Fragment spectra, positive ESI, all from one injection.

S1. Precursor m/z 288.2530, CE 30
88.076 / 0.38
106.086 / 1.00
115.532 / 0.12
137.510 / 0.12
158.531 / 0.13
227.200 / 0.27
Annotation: [M+H]+ of C16H33NO3: Lauryl diethanolamide, CCCCCCCCCCCC(=O)N(CCO)CCO, or an isomer much like it. Class: Fatty Acyls. The spectrum may be mixed. Eluted at 6.7 min.
Candidates for C16H33NO3 [M+H]+, with the chance of each: Lauryl diethanolamide, CCCCCCCCCCCC(=O)N(CCO)CCO (16%); none of these (84%)

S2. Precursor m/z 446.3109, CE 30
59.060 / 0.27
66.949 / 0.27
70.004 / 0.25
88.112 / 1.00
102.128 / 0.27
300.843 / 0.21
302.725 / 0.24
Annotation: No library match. No formula scored well. Fragments with one fitting formula: 102.128 C6H16N+, 88.112 C5H14N+, 59.060 C2H7N2+. The spectrum may be mixed. Eluted at 6.7 min.

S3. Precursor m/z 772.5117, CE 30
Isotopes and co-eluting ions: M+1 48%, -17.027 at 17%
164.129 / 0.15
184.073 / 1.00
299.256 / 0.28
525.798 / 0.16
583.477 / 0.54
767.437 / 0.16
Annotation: Likely formula C41H74NO10P ([M+H]+, ion C41H75NO10P+). Eluted at 6.7 min.

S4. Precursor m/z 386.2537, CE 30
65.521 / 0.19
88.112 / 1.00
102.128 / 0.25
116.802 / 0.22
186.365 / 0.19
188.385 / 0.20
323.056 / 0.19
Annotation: Best ion formula, uncertain: C20H36NO6+. This scan alone may not settle the call. The spectrum may be mixed. Eluted at 6.7 min.

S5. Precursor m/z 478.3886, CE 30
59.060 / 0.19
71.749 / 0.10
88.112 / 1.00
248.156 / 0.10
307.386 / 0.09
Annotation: Best ion formula, uncertain: C29H52NO4+. This scan alone may not settle the call. The spectrum may be mixed. Eluted at 6.7 min.

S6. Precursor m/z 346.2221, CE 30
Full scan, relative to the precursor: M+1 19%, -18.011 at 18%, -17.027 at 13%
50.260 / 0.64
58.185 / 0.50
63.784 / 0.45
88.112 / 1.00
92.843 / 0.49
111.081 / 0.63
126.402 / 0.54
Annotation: Best ion formula, uncertain: C17H32NO6+. Much of the strong signal is not assigned to this ion. Eluted at 6.7 min.

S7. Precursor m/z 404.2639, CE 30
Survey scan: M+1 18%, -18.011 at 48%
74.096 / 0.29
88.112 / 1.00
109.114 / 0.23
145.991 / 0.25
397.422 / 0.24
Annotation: Best ion formula, uncertain: C20H38NO7+. This scan alone may not settle the call. Eluted at 6.7 min.

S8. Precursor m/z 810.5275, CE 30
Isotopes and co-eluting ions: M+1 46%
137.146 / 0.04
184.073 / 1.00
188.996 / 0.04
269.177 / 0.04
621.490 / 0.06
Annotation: Likely formula C44H76NO10P ([M+H]+, ion C44H77NO10P+). Class: Glycerophospholipids. Eluted at 6.7 min.
Candidates, with the chance of each: CCCCCC=CCC1C=CC(=O)C1=CC1OC1CCCC(=O)OC(COC(=O)CCCCCCCCCCCCCCC)COP(=O)(O)OCC[N+](C)(C)C as [M]+ (8%); CCCCCC=CCC1C=CC(=O)C1=CC1OC1CCCC(=O)OC(COC(=O)CCCCCCCCCCCCCCC)COP(=O)([O-])OCC[N+](C)(C)C as [M+H]+ (6%); CCCCCCCCCCCCCCCC(=O)OCC(COP(=O)([O-])OCC[N+](C)(C)C)OC(=O)CCCC=CCC1C=CC(=O)C1=CC1OC1CCCCC as [M+H]+ (4%); none of these (82%)

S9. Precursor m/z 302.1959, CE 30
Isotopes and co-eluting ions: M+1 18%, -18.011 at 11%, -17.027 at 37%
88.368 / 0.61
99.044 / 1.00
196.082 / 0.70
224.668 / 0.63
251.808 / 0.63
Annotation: Best ion formula, uncertain: C15H28NO5+. Much of the strong signal is not assigned to this ion. Eluted at 6.7 min.

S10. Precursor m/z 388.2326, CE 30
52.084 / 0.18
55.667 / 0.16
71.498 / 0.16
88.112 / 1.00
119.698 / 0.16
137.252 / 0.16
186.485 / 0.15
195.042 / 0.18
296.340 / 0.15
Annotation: Best ion formula, uncertain: C19H34NO7+. This scan alone may not settle the call. Much of the strong signal is not assigned to this ion. The spectrum may be mixed. Eluted at 6.7 min.

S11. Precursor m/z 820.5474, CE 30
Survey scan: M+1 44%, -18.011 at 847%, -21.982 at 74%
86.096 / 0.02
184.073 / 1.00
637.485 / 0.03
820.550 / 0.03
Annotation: Probably PC 38:7;O, C46H78NO9P, as [M+H]+. Eluted at 6.7 min.

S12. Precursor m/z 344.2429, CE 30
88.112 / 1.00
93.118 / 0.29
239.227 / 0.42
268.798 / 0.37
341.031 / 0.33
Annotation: Best ion formula, uncertain: C18H34NO5+. This scan alone may not settle the call. Much of the strong signal is not assigned to this ion. The spectrum may be mixed. Eluted at 6.8 min.

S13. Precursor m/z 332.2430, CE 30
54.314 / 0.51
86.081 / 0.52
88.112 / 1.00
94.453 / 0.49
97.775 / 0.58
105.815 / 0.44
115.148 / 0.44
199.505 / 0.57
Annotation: Best ion formula, uncertain: C17H34NO5+. Much of the strong signal is not assigned to this ion. The spectrum may be mixed. Eluted at 6.8 min.

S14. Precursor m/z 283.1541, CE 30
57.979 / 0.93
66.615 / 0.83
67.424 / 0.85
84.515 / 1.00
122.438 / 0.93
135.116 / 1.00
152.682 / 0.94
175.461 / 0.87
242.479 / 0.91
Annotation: Best ion formula, uncertain: C15H23O5+. This ion alone may not settle the call. Much of the strong signal is not assigned to this ion. The spectrum may be mixed. Eluted at 6.8 min.

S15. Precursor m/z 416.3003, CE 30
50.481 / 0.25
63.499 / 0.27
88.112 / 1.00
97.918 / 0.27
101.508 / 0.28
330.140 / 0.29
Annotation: Best ion formula, uncertain: C22H42NO6+. This scan alone may not settle the call. Much of the strong signal is not assigned to this ion. The spectrum may be mixed. Eluted at 6.8 min.

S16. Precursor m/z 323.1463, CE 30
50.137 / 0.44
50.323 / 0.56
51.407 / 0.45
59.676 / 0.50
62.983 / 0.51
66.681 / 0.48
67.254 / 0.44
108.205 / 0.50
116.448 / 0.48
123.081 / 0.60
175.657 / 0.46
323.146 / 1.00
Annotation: Best ion formula, uncertain: C15H24NaO6+. This ion alone may not settle the call. Much of the strong signal is not assigned to this ion. The spectrum may be mixed. Eluted at 6.8 min.

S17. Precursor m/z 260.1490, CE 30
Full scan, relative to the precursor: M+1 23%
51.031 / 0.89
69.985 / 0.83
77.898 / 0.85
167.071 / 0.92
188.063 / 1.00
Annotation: Best ion formula, uncertain: C12H22NO5+. This scan alone may not settle the call. Much of the strong signal is not assigned to this ion. Eluted at 6.8 min.

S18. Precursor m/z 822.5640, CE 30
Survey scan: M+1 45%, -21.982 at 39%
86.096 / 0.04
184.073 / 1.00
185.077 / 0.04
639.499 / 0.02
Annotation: Likely formula C46H80NO9P ([M+H]+, ion C46H81NO9P+). Class: Glycerophospholipids. Eluted at 6.8 min.

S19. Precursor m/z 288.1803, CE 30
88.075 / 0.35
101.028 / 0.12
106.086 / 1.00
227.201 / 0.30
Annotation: Ion formula C14H26NO5+; adduct and structure open. This scan alone may not settle the call. The spectrum may be mixed. Eluted at 6.8 min.

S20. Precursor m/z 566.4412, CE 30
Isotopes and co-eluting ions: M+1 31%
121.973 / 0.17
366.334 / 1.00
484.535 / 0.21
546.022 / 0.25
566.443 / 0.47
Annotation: Best ion formula, uncertain: C33H60NO6+. This scan alone may not settle the call. Eluted at 6.8 min.

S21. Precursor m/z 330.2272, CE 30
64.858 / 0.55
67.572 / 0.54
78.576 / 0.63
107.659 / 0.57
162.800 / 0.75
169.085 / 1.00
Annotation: Ion formula C17H32NO5+; adduct and structure open. This scan alone may not settle the call. Much of the strong signal is not assigned to this ion. The spectrum may be mixed. Eluted at 6.8 min.

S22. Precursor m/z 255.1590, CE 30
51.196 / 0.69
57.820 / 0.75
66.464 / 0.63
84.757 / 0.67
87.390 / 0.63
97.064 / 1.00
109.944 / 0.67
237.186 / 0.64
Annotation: Best ion formula, uncertain: C14H23O4+. This scan alone may not settle the call. Much of the strong signal is not assigned to this ion. The spectrum may be mixed. Eluted at 6.8 min.

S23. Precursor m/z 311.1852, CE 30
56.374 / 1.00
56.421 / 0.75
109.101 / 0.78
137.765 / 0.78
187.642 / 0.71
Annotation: Best ion formula, uncertain: C17H27O5+. This ion alone may not settle the call. Much of the strong signal is not assigned to this ion. The spectrum may be mixed. Eluted at 6.8 min.

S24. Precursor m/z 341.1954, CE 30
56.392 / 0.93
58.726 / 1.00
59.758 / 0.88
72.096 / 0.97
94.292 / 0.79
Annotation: Best ion formula, uncertain: C18H29O6+. This ion alone may not settle the call. Much of the strong signal is not assigned to this ion. The spectrum may be mixed. Eluted at 6.8 min.

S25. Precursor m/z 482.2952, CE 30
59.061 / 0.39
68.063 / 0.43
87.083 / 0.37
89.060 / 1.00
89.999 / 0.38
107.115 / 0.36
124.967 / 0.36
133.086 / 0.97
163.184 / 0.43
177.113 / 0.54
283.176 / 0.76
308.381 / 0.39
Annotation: Ion formula C22H44NO10+; adduct and structure open. This scan alone may not settle the call. The spectrum may be mixed. Eluted at 6.8 min.

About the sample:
Species: Caenorhabditis elegans
MS platform: Thermo Orbitrap ID-X Tribrid
Sample metadata: time: day 1 adult; genotype: osm-8(dr170) mutant; material: whole worms (day 1 adults); method: positive mode lipidomics, C18; medium: NGM plates with OP50, 51 mM NaCl; chromatography: Reversed phase; Thermo Accucore Vanquish C18+ UHPLC (100 x 2.1mm, 1.5um)
Study: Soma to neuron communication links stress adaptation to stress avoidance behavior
